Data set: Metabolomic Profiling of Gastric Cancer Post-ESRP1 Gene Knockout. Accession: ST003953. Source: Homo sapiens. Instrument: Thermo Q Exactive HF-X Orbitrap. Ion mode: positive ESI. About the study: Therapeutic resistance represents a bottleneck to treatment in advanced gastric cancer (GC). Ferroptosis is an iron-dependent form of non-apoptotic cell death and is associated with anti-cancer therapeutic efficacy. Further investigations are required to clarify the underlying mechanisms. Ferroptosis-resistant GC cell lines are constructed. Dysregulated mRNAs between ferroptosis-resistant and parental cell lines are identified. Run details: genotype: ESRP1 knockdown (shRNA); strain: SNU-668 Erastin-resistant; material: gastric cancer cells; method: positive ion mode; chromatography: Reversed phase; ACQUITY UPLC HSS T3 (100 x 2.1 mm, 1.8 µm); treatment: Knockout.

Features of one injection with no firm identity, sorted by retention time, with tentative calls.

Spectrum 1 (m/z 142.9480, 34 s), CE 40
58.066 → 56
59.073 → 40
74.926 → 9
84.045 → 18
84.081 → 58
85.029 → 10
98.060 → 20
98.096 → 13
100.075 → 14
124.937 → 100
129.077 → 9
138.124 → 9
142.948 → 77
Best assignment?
Precursor loses H2O to 124.937.

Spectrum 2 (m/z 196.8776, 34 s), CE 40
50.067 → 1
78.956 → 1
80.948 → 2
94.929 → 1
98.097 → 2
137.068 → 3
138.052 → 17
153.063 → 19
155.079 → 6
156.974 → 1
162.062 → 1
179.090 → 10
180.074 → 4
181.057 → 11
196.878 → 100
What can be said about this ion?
Likely inorganic or metal-containing ion. This scan alone may not settle the call.

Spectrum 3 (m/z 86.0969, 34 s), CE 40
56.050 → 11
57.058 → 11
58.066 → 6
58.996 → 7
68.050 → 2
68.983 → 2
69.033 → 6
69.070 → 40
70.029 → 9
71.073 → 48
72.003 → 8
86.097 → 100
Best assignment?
Precursor loses NH3 to 69.070, C2H4 to 58.066. Small ions: 69.070 C5H9+, 56.050 C3H6N+.

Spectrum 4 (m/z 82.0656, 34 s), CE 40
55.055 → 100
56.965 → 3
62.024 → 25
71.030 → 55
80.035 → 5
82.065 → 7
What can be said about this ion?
Precursor loses HCN to 55.055. Small ions: 55.055 C4H7+.

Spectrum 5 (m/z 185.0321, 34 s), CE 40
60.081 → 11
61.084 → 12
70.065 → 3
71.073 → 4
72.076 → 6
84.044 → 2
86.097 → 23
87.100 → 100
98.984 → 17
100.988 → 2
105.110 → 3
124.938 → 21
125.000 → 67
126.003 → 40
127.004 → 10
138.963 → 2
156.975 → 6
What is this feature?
The ion is C5H10KN2O3+. Another ion of the same compound would help confirm this. The spectrum may be mixed.

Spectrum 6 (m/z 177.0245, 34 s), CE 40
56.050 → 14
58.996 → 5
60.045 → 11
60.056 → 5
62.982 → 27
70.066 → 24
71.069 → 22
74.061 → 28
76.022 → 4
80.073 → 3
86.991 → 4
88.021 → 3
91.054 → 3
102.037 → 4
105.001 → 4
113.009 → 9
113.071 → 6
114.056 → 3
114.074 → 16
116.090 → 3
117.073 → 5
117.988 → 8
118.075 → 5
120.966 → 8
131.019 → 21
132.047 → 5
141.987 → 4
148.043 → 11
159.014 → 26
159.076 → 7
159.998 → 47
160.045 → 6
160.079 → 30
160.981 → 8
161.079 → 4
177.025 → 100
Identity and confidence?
Precursor loses NH3 to 159.998, H2O to 159.014, CH2O2 to 131.019. The spectrum may be mixed.

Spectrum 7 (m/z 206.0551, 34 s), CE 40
71.074 → 2
85.029 → 5
86.032 → 3
86.097 → 24 C5H12N+
146.981 → 100 C2H5NaO4P+ loss of C3H9N
147.985 → 2
206.055 → 55 precursor
Best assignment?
[M+Na]+ of C5H14NO4P, probably Phosphocholine, C[N+](C)(C)CCOP(=O)([O-])O.
Chance of each structure for C5H14NO4P [M+Na]+: Phosphocholine, C[N+](C)(C)CCOP(=O)([O-])O, p=90%; other, p=10%

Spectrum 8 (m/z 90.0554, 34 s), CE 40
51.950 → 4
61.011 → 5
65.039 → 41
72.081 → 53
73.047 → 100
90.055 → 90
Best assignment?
Likely siloxane background ion.

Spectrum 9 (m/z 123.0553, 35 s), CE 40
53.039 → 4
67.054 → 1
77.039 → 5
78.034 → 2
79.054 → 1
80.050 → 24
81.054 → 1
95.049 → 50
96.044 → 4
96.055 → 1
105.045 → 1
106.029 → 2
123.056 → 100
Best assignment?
The ion is C6H7N2O+. The spectrum may be mixed.

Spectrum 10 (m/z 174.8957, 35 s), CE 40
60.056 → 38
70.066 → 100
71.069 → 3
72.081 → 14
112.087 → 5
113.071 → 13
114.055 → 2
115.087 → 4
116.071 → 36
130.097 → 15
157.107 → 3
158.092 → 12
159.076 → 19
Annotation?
Not annotated. The spectrum may be mixed.

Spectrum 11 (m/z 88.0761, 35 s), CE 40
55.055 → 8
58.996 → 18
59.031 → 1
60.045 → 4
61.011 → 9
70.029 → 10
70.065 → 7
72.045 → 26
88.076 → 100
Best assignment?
Likely formula C4H9NO ([M+H]+, ion C4H10NO+).

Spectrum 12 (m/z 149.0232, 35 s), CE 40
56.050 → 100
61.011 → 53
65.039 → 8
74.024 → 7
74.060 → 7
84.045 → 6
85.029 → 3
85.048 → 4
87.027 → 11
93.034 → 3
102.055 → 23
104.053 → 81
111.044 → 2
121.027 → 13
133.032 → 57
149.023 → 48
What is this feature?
Ion formula probably C8H5O3+. Possibly formed in the source. Much of the strong signal is not assigned to this ion.

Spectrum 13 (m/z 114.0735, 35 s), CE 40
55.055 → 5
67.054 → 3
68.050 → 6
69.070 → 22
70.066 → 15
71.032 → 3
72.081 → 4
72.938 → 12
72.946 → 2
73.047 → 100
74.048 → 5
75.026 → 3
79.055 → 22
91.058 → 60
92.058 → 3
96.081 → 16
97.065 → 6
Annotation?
No confident match or formula.

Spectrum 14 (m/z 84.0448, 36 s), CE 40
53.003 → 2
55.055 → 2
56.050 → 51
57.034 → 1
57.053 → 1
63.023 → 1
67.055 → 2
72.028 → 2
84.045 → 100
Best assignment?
Precursor loses CO to 56.050. Small ions: 56.050 C3H6N+. The spectrum may be mixed.

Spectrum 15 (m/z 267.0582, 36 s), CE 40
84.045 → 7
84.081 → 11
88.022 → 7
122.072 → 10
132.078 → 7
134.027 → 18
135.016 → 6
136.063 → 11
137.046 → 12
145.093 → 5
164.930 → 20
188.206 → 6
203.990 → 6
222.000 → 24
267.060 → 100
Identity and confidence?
Precursor loses C2H7N to 222.000, C5H8O4 to 135.016. Small ions: 137.046 C5H5N4O+, 84.081 C5H10N+.

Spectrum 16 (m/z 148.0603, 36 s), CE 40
56.050 → 4
65.039 → 17
84.045 → 100 C4H6NO+ loss of CH2O2 + H2O
85.049 → 7
93.034 → 6
102.055 → 23 C4H8NO2+ loss of CH2O2
111.044 → 4
121.027 → 29
130.050 → 19 C5H8NO3+ loss of H2O
131.052 → 3
148.062 → 5 precursor
What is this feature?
[M+H]+ of C5H9NO4, probably glutamic acid, NC(CCC(=O)O)C(=O)O.
Chance of each structure for C5H9NO4 [M+H]+: glutamic acid, NC(CCC(=O)O)C(=O)O, p=89%; other, p=11%
